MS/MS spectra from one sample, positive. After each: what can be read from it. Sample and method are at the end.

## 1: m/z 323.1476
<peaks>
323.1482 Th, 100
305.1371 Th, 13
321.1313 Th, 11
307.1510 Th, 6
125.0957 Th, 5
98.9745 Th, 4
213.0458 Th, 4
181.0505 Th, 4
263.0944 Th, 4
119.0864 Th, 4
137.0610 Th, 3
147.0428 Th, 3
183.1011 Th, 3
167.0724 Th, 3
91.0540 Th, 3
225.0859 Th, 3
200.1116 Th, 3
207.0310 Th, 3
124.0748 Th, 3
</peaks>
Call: Ion formula probably C15H24NaO6+. This scan alone may not settle the call. RT 3.5 min.

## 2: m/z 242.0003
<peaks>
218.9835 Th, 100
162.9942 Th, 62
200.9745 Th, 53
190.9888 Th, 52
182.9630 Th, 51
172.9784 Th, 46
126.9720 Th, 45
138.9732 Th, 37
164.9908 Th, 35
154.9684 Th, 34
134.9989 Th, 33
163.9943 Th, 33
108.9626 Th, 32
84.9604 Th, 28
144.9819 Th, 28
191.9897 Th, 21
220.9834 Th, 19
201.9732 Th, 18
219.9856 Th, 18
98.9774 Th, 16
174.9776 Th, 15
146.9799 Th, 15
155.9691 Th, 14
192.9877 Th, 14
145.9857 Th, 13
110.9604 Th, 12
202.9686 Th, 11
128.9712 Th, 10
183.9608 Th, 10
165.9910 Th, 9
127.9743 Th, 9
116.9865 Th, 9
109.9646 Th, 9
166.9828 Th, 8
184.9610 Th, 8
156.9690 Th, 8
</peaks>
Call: Reads as inorganic or metal-containing ion. Estimated probability 0.80. RT 0.2 min.

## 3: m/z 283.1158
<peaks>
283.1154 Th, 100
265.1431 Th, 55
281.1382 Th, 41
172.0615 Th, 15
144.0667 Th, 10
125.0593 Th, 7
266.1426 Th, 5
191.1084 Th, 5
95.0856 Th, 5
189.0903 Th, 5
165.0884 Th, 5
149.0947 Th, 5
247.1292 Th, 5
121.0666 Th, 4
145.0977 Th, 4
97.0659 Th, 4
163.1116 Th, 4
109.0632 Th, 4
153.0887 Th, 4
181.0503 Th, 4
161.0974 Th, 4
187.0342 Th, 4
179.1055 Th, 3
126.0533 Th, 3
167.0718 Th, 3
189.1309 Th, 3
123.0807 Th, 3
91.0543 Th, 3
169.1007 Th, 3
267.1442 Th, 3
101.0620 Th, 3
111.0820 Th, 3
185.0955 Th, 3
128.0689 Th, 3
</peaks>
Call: Low-mass fragments fit 144.0667 C6H10NO3+, 111.0820 C7H11O+, 97.0659 C6H9O+, 95.0856 C7H11+, 91.0543 C7H7+. Formula: undetermined. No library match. RT 3.3 min.

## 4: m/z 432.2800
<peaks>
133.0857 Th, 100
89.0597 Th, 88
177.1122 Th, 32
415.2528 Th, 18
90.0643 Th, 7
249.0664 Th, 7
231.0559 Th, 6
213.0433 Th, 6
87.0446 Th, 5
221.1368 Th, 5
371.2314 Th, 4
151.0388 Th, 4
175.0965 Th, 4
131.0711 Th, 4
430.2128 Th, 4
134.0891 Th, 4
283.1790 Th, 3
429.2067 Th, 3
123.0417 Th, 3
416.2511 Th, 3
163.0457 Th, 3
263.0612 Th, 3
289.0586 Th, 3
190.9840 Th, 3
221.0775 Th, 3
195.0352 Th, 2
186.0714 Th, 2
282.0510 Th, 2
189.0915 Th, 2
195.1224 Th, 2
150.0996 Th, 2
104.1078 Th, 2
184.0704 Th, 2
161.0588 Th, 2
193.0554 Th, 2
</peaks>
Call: Likely Nonaethylene glycol, OCCOCCOCCOCCOCCOCCOCCOCCOCCO (C18H38O10, [M+NH4]+). Estimated probability 0.85. RT 3.6 min.
Peak assignments: 87.0446: C4H7O2+ | 89.0597: C4H9O2+ (piece *CCOCCO) | 131.0711: C6H11O3+ | 133.0857: C6H13O3+ (piece *CCOCCOCCO) | 151.0388: C8H7O3+ | 175.0965: C8H15O4+ | 177.1122: C8H17O4+ (piece *CCOCCOCCOCCO) | 371.2314: C16H35O9+ (piece *OCCOCCOCCOCCOCCOCCOCCOCCO) | 415.2528: C18H39O10+
Candidates for C18H38O10 [M+NH4]+, with the chance of each: 85% Nonaethylene glycol, OCCOCCOCCOCCOCCOCCOCCOCCOCCO | 15% other

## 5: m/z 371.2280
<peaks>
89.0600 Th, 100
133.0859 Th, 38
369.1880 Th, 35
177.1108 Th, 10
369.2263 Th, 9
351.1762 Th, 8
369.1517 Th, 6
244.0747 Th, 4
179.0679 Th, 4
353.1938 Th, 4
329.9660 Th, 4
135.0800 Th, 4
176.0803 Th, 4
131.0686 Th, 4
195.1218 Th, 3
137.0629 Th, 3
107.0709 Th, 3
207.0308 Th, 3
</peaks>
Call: Ion formula probably C16H35O9+. This scan alone may not settle the call. Estimated probability 0.75. RT 3.4 min.
Peak assignments: 89.0600: C4H9O2+ | 133.0859: C6H13O3+

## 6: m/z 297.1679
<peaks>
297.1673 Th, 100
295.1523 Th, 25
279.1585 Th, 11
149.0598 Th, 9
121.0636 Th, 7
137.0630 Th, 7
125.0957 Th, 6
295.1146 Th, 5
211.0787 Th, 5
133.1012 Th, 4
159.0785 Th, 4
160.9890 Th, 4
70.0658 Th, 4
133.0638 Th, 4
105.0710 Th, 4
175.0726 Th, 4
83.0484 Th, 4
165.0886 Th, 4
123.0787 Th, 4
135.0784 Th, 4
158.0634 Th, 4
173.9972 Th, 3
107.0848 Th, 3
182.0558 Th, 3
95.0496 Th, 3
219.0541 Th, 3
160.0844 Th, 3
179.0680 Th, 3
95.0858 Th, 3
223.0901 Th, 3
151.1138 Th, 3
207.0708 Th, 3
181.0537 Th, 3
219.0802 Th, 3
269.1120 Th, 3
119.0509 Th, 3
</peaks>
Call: Losses from the precursor: H2O to 279.1585. Low-mass fragments fit 105.0710 C8H9+, 95.0858 C7H11+, 70.0658 C4H8N+. Often a marker: 70.0658 (proline immonium); isomers are possible. Formula: undetermined. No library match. RT 3.7 min.

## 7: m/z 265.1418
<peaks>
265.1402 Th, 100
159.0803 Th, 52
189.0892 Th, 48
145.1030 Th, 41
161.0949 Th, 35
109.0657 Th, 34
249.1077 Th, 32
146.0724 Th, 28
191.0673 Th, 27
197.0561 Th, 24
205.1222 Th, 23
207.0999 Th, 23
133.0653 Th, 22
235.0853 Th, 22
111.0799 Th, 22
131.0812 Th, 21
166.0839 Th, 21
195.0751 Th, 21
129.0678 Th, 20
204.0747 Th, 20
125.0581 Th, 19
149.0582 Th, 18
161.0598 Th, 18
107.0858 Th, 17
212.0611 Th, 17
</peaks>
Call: Ion formula probably C13H22NaO4+. This scan alone may not settle the call. Estimated probability 0.82. RT 3.6 min.
Peak assignments: 107.0858: C8H11+ | 109.0657: C7H9O+ | 111.0799: C7H11O+ | 125.0581: C5H10NaO2+ | 133.0653: C9H9O+ | 145.1030: C11H13+ | 149.0582: C7H10NaO2+ | 159.0803: C11H11O+ | 161.0949: C9H14NaO+ | 189.0892: C10H14NaO2+ | 191.0673: C9H12NaO3+ | 207.0999: C10H16NaO3+ | 265.1402: C13H22NaO4+ (precursor)

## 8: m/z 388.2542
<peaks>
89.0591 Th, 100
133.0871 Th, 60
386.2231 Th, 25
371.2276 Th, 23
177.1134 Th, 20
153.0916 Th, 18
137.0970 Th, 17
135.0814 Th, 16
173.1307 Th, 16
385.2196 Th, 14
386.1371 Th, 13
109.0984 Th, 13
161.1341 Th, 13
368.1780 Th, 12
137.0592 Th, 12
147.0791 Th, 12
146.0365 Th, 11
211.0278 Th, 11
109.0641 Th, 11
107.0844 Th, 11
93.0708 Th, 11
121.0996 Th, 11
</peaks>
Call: Likely Octaethylene glycol, OCCOCCOCCOCCOCCOCCOCCOCCO (C16H34O9, [M+NH4]+). Estimated probability 0.77. RT 3.5 min.
Peak assignments: 89.0591: C4H9O2+ (piece *CCOCCO) | 93.0708: C7H9+ | 109.0641: C7H9O+ | 133.0871: C6H13O3+ (piece *CCOCCOCCO) | 135.0814: C9H11O+ | 137.0592: C8H9O2+ | 137.0970: C9H13O+ | 153.0916: C9H13O2+ | 161.1341: C12H17+ | 177.1134: C8H17O4+ (piece *CCOCCOCCOCCO) | 371.2276: C16H35O9+
Candidates for C16H34O9 [M+NH4]+, with the chance of each: 77% Octaethylene glycol, OCCOCCOCCOCCOCCOCCOCCOCCO | 23% other

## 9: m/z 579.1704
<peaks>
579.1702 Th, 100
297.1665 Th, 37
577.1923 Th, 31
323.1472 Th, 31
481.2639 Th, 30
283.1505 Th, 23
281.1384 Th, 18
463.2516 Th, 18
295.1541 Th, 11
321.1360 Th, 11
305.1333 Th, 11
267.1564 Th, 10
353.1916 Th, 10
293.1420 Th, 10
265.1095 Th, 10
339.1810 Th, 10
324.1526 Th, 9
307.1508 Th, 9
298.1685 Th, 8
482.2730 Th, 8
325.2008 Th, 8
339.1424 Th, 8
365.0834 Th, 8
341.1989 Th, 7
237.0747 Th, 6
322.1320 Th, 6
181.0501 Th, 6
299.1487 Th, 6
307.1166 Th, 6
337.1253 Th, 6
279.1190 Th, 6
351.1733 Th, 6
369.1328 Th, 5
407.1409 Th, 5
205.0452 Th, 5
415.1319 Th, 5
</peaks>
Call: C25H32NaO14+; most likely C25H32O14 as [M+Na]+. No structure assigned. This scan alone may not settle the call. Estimated probability 0.87. RT 3.5 min.
Peak assignments: 181.0501: C9H9O4+ | 265.1095: C14H17O5+ | 267.1564: C13H24NaO4+ | 279.1190: C22H15+ | 321.1360: C17H21O6+ | 323.1472: C15H24NaO6+ | 337.1253: C15H22NaO7+ | 341.1989: C18H29O6+ | 365.0834: C15H18NaO9+ | 407.1409: C13H27O14+ | 579.1702: C25H32NaO14+ (precursor)
Candidates for C25H32O14 [M+Na]+, with the chance of each: 14% COc1cc(C(O)C(O)CO)ccc1OC1OC(COC(=O)c2cc(OC)c(O)c(OC)c2)C(O)C(O)C1O (in silico) | 86% other

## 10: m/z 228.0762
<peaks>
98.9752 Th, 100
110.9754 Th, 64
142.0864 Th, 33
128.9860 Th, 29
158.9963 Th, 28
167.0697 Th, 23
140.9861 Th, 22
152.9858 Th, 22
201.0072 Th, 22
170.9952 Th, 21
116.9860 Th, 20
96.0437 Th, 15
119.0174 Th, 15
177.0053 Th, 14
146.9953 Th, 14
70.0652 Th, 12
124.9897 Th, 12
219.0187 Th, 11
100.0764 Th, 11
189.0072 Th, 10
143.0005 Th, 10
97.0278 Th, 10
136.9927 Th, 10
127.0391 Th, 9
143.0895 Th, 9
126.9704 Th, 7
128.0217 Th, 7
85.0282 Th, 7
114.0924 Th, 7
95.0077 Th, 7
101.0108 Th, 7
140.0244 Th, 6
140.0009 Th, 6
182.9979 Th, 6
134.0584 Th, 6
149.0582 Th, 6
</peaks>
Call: Likely calcium adduct ion: CaC5H18NO6+. Estimated probability 0.59. RT 0.3 min.

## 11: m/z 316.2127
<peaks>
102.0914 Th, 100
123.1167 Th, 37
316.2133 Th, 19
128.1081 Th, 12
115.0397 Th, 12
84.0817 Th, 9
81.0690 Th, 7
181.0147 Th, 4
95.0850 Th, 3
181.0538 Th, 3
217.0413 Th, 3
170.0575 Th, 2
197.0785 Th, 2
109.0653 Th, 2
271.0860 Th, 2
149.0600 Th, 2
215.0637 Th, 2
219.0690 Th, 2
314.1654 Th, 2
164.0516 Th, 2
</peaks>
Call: C16H30NO5+; most likely C16H29NO5 as [M+H]+. No structure assigned. Estimated probability 0.89. RT 3.0 min.
Peak assignments: 81.0690: C6H9+ | 84.0817: C5H10N+ | 102.0914: C5H12NO+ | 115.0397: C5H7O3+ | 123.1167: C9H15+ | 128.1081: C7H14NO+ | 316.2133: C16H30NO5+ (precursor)
Candidates for C16H29NO5 [M+H]+, with the chance of each: 11% COC(=O)CCC(=O)OCCN1C(C)(C)CC(O)CC1(C)C | 3% CC1(C)CC(OC(=O)CCCC(=O)O)CC(C)(C)N1CCO (in silico) | 3% COC(=O)CCC(=O)OC1CC(C)(C)N(CCO)C(C)(C)C1 (in silico) | 83% other

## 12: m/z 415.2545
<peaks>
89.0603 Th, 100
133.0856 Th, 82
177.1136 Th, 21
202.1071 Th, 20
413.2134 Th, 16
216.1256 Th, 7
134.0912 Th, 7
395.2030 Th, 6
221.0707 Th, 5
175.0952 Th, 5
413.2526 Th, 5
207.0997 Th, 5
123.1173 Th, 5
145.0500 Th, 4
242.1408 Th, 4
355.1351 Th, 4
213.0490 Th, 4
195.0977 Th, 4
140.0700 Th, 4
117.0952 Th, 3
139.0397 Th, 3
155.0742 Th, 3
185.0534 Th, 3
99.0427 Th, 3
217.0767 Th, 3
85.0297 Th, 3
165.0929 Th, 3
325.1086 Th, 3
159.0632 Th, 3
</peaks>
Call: Likely Nonaethylene glycol, OCCOCCOCCOCCOCCOCCOCCOCCOCCO (C18H38O10, [M+H]+). Estimated probability 0.76. RT 3.6 min.
Peak assignments: 89.0603: C4H9O2+ (piece *CCOCCO) | 123.1173: C9H15+ | 133.0856: C6H13O3+ (piece *CCOCCOCCO) | 145.0500: C6H9O4+ | 177.1136: C8H17O4+ (piece *CCOCCOCCOCCO)
Candidates for C18H38O10 [M+H]+, with the chance of each: 76% Nonaethylene glycol, OCCOCCOCCOCCOCCOCCOCCOCCOCCO | 24% other

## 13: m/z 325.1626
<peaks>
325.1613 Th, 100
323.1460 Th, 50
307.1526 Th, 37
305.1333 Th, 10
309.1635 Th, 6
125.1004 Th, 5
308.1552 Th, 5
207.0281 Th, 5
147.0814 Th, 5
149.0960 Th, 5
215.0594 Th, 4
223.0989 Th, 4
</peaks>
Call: The ion is C15H26NaO6+. This scan alone may not settle the call. RT 3.3 min.

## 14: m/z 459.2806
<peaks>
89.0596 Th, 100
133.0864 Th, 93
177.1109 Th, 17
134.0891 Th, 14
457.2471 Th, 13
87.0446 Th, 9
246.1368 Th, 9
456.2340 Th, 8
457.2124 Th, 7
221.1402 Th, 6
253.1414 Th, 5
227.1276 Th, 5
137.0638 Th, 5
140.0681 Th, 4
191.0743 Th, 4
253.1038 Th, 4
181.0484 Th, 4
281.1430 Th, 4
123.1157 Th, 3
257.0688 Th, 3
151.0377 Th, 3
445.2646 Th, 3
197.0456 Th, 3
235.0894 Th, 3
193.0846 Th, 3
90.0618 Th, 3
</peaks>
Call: Likely decaethylene glycol, OCCOCCOCCOCCOCCOCCOCCOCCOCCOCCO (C20H42O11, [M+H]+). This scan alone may not settle the call. Estimated probability 0.84. RT 3.7 min.
Peak assignments: 87.0446: C4H7O2+ | 89.0596: C4H9O2+ (piece *CCOCCO) | 133.0864: C6H13O3+ (piece *CCOCCOCCO) | 221.1402: C10H21O5+ (piece *CCOCCOCCOCCOCCO) | 227.1276: C12H19O4+
Candidates for C20H42O11 [M+H]+, with the chance of each: 84% decaethylene glycol, OCCOCCOCCOCCOCCOCCOCCOCCOCCOCCO | 16% other

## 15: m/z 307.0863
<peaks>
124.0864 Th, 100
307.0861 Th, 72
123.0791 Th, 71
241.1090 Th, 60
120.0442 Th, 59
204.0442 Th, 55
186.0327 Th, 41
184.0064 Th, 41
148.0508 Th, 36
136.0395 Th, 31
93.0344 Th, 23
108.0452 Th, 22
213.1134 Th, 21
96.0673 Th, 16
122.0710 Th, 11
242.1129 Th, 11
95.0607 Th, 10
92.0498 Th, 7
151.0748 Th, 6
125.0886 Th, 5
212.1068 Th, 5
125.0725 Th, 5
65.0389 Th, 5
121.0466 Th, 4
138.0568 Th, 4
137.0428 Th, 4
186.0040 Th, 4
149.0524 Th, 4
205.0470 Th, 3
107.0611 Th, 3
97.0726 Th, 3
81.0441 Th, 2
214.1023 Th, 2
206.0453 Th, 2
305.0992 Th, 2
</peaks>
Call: Likely Cc1cc(C)nc(NS(=O)(=O)c2ccc(NC=O)cc2)n1 (C13H14N4O3S, [M+H]+). Estimated probability 0.72. RT 3.3 min.
Peak assignments: 65.0389: C5H5+ | 92.0498: C6H6N+ | 93.0344: C6H5O+ | 95.0607: C5H7N2+ | 108.0452: C6H6NO+ | 120.0442: C7H6NO+ (piece *c1ccc(NC=O)cc1) | 122.0710: C6H8N3+ (piece *Nc1nc(C)cc(C)n1) | 124.0864: C6H10N3+ (piece *Nc1nc(C)cc(C)n1) | 125.0725: C6H9N2O+ | 136.0395: C7H6NO2+ | 148.0508: C7H6N3O+ | 184.0064: C7H6NO3S+ (piece *S(=O)(=O)c1ccc(NC=O)cc1) | 186.0327: C6H8N3O2S+ (piece *S(=O)(=O)Nc1nc(C)cc(C)n1) | 204.0442: C6H10N3O3S+ | 213.1134: C12H13N4+ | 241.1090: C13H13N4O+ | 307.0861: C13H15N4O3S+ (precursor)
Candidates for C13H14N4O3S [M+H]+, with the chance of each: 72% Cc1cc(C)nc(NS(=O)(=O)c2ccc(NC=O)cc2)n1 | 28% other

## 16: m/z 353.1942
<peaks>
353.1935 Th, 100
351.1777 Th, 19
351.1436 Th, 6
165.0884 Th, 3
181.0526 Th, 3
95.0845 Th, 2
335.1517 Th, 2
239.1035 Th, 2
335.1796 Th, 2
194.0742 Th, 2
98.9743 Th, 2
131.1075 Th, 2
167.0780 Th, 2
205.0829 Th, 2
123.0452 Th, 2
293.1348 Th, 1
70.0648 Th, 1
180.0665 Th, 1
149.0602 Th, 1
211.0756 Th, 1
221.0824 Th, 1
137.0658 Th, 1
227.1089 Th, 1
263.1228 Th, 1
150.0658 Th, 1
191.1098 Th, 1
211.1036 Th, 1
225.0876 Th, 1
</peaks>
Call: Ion formula probably C17H30NaO6+. This spectrum alone may not be enough to confirm it. RT 3.6 min.

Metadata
Sample origin: Homo sapiens
MS platform: maXis
Preparation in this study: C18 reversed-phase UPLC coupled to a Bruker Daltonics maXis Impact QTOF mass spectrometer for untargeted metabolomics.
Method: C18 RP-UPLC, Bruker maXis Impact
Title: ONR Fecal match - ONR Plasma match
